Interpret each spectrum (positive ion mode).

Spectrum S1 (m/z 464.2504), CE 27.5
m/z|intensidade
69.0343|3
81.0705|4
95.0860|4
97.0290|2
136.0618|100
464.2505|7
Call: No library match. Formula candidates: C22H34N5O6+, score 0.20. Fragments with one fitting formula: 136.0618 C5H6N5+.

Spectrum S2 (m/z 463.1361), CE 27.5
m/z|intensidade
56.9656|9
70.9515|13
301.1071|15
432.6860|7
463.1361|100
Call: Tentative composition C24H24NaO8+.

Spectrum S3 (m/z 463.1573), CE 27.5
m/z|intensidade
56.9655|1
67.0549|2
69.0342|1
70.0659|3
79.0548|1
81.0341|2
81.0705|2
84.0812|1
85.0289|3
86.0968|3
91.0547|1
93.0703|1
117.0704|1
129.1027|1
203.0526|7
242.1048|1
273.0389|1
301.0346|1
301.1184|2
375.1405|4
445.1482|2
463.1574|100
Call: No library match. No formula scored well. Losses from the precursor: H2O to 445.1482. Fragments with one fitting formula: 129.1027 C6H13N2O+, 117.0704 C9H9+, 93.0703 C7H9+, 91.0547 C7H7+, 86.0968 C5H12N+, 85.0289 C4H5O2+, 84.0812 C5H10N+, 81.0705 C6H9+, 81.0341 C5H5O+, 79.0548 C6H7+.

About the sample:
Species named by the depositors: Taraxacum mongolicum
Instrument: Q Exactive
Project: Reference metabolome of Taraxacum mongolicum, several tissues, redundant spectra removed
